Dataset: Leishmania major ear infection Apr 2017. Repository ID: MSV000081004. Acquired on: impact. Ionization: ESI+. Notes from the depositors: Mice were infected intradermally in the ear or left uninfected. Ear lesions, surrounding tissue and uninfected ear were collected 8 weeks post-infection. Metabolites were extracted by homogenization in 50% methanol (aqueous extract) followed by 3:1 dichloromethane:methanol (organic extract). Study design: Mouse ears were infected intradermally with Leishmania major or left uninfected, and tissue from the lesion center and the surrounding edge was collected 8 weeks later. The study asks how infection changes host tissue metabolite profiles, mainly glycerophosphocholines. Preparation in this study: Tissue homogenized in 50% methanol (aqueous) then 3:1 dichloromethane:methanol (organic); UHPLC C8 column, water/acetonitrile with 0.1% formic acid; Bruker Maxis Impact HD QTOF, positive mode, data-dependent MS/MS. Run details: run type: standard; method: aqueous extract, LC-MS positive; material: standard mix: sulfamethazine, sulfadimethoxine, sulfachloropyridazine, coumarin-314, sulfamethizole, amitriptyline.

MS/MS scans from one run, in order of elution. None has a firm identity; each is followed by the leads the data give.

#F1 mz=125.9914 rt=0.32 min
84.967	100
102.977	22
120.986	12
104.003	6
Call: Reads as inorganic or metal-containing ion.

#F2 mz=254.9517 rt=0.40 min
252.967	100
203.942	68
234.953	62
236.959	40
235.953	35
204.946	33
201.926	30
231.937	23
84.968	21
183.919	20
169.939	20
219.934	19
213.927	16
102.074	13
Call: Reads as inorganic or metal-containing ion. A better scan would help confirm this.

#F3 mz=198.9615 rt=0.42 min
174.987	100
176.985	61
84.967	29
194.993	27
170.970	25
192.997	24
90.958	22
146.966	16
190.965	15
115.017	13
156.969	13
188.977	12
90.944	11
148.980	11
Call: Tentative composition C9H4KOS+. Much of the strong signal is not assigned to this ion.

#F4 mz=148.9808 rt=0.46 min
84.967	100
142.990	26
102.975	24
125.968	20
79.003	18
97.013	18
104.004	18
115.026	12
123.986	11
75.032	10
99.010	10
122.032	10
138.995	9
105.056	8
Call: Neutral losses: CH2O2 to 102.975.

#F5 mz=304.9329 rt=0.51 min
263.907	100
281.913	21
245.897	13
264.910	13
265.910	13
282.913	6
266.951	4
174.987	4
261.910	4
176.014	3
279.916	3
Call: Reads as inorganic or metal-containing ion.

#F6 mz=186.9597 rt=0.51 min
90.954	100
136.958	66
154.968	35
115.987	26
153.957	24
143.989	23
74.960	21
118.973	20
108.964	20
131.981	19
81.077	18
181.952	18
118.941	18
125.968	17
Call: Reads as inorganic or metal-containing ion. A better scan would help confirm this.

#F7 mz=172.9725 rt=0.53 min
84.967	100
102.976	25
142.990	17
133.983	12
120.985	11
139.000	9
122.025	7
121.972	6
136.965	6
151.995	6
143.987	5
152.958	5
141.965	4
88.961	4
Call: Reads as inorganic or metal-containing ion.

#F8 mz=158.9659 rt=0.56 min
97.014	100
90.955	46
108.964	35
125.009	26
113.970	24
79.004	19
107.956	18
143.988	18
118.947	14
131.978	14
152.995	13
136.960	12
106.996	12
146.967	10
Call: Reads as inorganic or metal-containing ion.

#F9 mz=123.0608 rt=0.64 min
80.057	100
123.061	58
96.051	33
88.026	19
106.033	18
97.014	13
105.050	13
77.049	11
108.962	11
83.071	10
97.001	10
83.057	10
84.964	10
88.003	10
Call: Neutral losses: H2O to 105.050, HCN to 96.051.

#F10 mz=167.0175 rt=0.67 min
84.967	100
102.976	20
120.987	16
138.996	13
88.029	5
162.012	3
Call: Reads as inorganic or metal-containing ion.

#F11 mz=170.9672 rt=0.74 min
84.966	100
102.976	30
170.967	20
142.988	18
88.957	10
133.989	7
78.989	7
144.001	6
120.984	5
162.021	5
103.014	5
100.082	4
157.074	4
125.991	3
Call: Reads as inorganic or metal-containing ion.

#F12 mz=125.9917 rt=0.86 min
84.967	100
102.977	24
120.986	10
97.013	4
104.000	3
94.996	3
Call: Reads as inorganic or metal-containing ion.

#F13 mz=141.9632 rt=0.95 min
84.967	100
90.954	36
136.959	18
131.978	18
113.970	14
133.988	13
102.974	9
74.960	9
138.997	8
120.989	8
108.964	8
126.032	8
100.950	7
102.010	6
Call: Reads as inorganic or metal-containing ion.

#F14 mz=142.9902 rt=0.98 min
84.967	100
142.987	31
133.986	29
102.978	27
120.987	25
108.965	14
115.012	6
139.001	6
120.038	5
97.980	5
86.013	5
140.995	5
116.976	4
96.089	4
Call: Reads as inorganic or metal-containing ion.

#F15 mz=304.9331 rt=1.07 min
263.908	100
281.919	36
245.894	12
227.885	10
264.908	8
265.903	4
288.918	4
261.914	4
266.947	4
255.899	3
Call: Reads as inorganic or metal-containing ion.

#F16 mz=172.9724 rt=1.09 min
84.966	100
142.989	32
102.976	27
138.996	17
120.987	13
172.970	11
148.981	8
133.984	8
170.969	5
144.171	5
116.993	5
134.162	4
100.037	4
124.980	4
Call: Reads as inorganic or metal-containing ion.

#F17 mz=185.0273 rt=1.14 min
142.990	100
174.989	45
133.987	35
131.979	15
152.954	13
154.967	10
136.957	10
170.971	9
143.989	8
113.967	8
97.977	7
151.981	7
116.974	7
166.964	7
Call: Reads as inorganic or metal-containing ion. A better scan would help confirm this.

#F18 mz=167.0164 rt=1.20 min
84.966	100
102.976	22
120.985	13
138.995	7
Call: Reads as inorganic or metal-containing ion.

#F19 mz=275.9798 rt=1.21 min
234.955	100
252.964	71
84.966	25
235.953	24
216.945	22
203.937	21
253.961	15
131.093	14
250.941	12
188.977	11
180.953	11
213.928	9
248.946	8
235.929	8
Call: Reads as inorganic or metal-containing ion. A better scan would help confirm this.

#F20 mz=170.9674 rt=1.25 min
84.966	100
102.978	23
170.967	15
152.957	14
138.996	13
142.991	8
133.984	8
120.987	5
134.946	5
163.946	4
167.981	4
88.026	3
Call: Reads as inorganic or metal-containing ion.

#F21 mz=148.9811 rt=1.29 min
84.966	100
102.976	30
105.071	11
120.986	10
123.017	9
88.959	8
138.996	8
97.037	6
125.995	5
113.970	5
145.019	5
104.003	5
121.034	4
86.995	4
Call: Reads as inorganic or metal-containing ion. A better scan would help confirm this.

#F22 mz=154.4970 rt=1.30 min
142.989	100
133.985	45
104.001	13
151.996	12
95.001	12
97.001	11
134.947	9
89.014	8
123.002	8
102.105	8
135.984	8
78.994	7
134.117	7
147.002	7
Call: Not annotated.

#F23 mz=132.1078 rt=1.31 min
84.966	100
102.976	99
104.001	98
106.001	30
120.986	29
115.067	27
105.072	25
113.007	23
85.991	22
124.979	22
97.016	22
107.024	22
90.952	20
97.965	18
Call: No annotation.

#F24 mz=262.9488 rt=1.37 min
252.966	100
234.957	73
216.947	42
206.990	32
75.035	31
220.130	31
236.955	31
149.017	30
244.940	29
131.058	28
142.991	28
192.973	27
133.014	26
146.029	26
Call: Neutral losses: H2O to 244.940, CO to 234.957.

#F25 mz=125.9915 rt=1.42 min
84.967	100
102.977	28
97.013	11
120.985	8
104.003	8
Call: Reads as inorganic or metal-containing ion.

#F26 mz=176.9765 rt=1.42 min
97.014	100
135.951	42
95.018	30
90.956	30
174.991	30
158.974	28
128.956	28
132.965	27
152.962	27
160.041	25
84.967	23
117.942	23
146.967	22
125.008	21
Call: Neutral losses: CH2O to 146.967.

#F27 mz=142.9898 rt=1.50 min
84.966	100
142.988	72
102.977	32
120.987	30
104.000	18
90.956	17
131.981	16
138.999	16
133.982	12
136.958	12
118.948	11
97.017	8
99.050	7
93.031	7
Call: Reads as inorganic or metal-containing ion.

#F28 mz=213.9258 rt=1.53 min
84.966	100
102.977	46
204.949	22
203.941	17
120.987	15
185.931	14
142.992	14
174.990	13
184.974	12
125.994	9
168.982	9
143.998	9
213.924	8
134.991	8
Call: Reads as inorganic or metal-containing ion. A better scan would help confirm this.

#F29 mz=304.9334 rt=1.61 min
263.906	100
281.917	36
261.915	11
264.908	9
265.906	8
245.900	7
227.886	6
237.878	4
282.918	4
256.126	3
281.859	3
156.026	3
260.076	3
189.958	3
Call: Reads as inorganic or metal-containing ion.
